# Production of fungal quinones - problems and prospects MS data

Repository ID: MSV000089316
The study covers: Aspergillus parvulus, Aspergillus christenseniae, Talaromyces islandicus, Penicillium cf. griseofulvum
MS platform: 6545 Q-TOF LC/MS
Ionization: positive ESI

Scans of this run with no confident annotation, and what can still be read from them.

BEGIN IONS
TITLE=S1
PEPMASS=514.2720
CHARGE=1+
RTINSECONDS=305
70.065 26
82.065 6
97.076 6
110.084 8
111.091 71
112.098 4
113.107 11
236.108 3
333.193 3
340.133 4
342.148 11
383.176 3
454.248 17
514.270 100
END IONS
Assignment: Losses from the precursor: C2H4O2 to 454.248. Small ions: 113.107 C6H13N2+, 111.091 C6H11N2+, 97.076 C5H9N2+, 82.065 C5H8N+, 70.065 C4H8N+. Often a marker: 70.065 (proline immonium); isomers are possible.

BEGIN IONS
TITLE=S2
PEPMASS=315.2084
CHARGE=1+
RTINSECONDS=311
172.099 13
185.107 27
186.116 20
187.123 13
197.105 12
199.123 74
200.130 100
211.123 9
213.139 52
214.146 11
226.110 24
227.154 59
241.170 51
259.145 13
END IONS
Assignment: Ion C19H27N2O2+, likely [M+H]+ of C19H26N2O2; structure open.
Peak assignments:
  m/z 172.099 C11H12N2+•
  m/z 185.107 C12H13N2+ (C7H14O2 lost)
  m/z 187.123 C12H15N2+ (C7H12O2 lost)
  m/z 197.105 C13H13N2+ (C6H14O2 lost)
  m/z 199.123 C13H15N2+ (C6H12O2 lost)
  m/z 200.130 C13H16N2+•
  m/z 211.123 C14H15N2+ (C5H12O2 lost)
  m/z 213.139 C14H17N2+ (C5H10O2 lost)
  m/z 214.146 C14H18N2+•
  m/z 226.110 C14H14N2O+•
  m/z 227.154 C15H19N2+ (C4H8O2 lost)
  m/z 241.170 C16H21N2+ (C3H6O2 lost)
  m/z 259.145 C15H19N2O2+ (C4H8 lost)

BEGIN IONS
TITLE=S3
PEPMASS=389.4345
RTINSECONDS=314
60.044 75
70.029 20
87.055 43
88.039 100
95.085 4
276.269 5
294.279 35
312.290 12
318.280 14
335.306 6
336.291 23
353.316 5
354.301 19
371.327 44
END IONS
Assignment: Small ions: 88.039 C3H6NO2+, 87.055 C3H7N2O+, 70.029 C3H4NO+, 60.044 C2H6NO+.

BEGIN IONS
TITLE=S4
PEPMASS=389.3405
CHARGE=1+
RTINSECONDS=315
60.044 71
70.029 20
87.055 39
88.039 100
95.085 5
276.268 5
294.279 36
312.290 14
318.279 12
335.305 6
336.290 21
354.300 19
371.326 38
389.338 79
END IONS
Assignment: Ion C21H45N2O4+, likely [M+H]+ of C21H44N2O4; structure open.
Peak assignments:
  m/z 60.044 C2H6NO+
  m/z 70.029 C3H4NO+
  m/z 87.055 C3H7N2O+
  m/z 88.039 C3H6NO2+
  m/z 95.085 C7H11+
  m/z 276.268 C19H34N+ (C2H11NO4 lost)
  m/z 294.279 C19H36NO+ (C2H9NO3 lost)
  m/z 312.290 C19H38NO2+ (C2H7NO2 lost)
  m/z 318.279 C21H36NO+ (H9NO3 lost)
  m/z 335.305 C21H39N2O+ (3 H2O lost)
  m/z 336.290 C21H38NO2+ (2 H2O + NH3 lost)
  m/z 354.300 C21H40NO3+ (H2O + NH3 lost)
  m/z 371.326 C21H43N2O3+ (H2O lost)
  m/z 389.338 C21H45N2O4+ (precursor)

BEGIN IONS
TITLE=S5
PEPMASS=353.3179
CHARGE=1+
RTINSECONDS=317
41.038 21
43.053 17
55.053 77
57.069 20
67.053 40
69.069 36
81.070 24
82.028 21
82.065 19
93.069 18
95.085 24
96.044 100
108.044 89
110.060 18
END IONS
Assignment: Ion C21H41N2O2+, likely [M+H]+ of C21H40N2O2; structure open. This scan alone may not settle the call.
Peak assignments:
  m/z 41.038 C3H5+
  m/z 43.053 C3H7+
  m/z 55.053 C4H7+
  m/z 57.069 C4H9+
  m/z 67.053 C5H7+
  m/z 69.069 C5H9+
  m/z 81.070 C6H9+
  m/z 82.028 C4H4NO+
  m/z 82.065 C5H8N+
  m/z 93.069 C7H9+
  m/z 95.085 C7H11+
  m/z 96.044 C5H6NO+
  m/z 108.044 C6H6NO+
  m/z 110.060 C6H8NO+

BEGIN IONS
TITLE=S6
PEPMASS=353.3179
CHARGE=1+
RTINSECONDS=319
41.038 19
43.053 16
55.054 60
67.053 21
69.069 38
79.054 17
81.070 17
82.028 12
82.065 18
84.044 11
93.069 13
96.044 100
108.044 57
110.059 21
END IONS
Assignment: Ion C21H41N2O2+, likely [M+H]+ of C21H40N2O2; structure open. This scan alone may not settle the call.
Peak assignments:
  m/z 41.038 C3H5+
  m/z 43.053 C3H7+
  m/z 55.054 C4H7+
  m/z 67.053 C5H7+
  m/z 69.069 C5H9+
  m/z 79.054 C6H7+
  m/z 81.070 C6H9+
  m/z 82.028 C4H4NO+
  m/z 82.065 C5H8N+
  m/z 84.044 C4H6NO+
  m/z 93.069 C7H9+
  m/z 96.044 C5H6NO+
  m/z 108.044 C6H6NO+
  m/z 110.059 C6H8NO+

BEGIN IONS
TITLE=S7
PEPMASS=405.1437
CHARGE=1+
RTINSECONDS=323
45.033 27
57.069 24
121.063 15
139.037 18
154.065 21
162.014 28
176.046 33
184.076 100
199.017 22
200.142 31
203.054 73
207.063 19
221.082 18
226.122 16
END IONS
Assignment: Small ions: 57.069 C4H9+, 45.033 C2H5O+. Ranked ion formulas (unconfirmed): C18H21N4O7+, score 0.10.

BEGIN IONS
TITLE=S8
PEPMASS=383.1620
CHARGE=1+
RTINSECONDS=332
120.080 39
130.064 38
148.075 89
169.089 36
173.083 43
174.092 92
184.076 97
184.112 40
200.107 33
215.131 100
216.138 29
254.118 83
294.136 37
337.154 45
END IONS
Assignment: Likely calcium adduct ion: CaC17H29NO6+.

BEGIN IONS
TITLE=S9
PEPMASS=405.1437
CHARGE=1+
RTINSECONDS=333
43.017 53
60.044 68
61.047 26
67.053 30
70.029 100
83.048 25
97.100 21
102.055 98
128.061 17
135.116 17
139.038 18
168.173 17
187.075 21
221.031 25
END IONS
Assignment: Ion C21H22N2NaO5+, likely [M+Na]+ of C21H22N2O5; structure open. Another ion of the same compound would help confirm this.
Peak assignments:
  m/z 43.017 C2H3O+
  m/z 60.044 C2H6NO+
  m/z 67.053 C5H7+
  m/z 70.029 C3H4NO+
  m/z 83.048 C5H7O+
  m/z 97.100 C7H13+
  m/z 102.055 C4H8NO2+
  m/z 128.061 C10H8+•
  m/z 135.116 C10H15+
  m/z 139.038 C7H7O3+
  m/z 187.075 C12H11O2+
  m/z 221.031 C11H6N2NaO2+ (C10H16O3 lost)

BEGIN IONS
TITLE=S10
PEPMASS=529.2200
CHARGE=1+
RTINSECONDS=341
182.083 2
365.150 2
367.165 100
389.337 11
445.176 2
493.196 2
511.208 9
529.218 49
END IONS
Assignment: Ion formula probably C27H33N2O9+.
Peak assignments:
  m/z 367.165 C21H23N2O4+ (C6H10O5 lost)
  m/z 511.208 C27H31N2O8+ (H2O lost)
  m/z 529.218 C27H33N2O9+ (precursor)

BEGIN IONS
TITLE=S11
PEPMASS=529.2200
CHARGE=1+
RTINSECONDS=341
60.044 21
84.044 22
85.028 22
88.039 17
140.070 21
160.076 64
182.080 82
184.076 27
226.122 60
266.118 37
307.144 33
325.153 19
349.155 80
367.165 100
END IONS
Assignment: Losses from the precursor: C6H10O5 to 367.165, C6H12O6 to 349.155. Small ions: 88.039 C3H6NO2+, 85.028 C4H5O2+, 84.044 C4H6NO+, 60.044 C2H6NO+. Often a marker: 84.044 (glutamate or glutamine fragment); isomers are possible.

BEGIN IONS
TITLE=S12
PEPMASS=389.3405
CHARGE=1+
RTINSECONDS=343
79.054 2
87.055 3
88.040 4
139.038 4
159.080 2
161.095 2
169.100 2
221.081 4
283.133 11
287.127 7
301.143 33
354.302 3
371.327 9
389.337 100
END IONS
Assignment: Ion formula probably C21H45N2O4+. This scan alone may not settle the call.

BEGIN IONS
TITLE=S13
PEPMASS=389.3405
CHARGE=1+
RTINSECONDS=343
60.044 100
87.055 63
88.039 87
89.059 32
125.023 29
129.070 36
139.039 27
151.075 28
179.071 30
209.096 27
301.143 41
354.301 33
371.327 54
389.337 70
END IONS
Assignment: Ion C21H45N2O4+, likely [M+H]+ of C21H44N2O4; structure open. This scan alone may not settle the call.
Peak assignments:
  m/z 60.044 C2H6NO+
  m/z 87.055 C3H7N2O+
  m/z 88.039 C3H6NO2+
  m/z 125.023 C6H5O3+
  m/z 129.070 C10H9+
  m/z 139.039 C7H7O3+
  m/z 151.075 C9H11O2+
  m/z 354.301 C21H40NO3+ (H2O + NH3 lost)
  m/z 371.327 C21H43N2O3+ (H2O lost)
  m/z 389.337 C21H45N2O4+ (precursor)

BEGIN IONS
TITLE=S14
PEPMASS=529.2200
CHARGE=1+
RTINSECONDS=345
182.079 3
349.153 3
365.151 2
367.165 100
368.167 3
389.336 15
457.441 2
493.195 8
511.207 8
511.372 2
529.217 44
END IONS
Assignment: Ion formula probably C27H33N2O9+.
Peak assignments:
  m/z 367.165 C21H23N2O4+ (C6H10O5 lost)
  m/z 493.195 C27H29N2O7+ (2 H2O lost)
  m/z 511.207 C27H31N2O8+ (H2O lost)
  m/z 529.217 C27H33N2O9+ (precursor)

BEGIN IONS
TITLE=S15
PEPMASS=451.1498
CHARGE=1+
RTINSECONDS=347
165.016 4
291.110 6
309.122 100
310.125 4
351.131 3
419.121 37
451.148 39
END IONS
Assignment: Ion formula probably C22H24N2NaO7+.
Peak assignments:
  m/z 165.016 C6H6NaO4+
  m/z 419.121 C21H20N2NaO6+ (CH4O lost)
  m/z 451.148 C22H24N2NaO7+ (precursor)
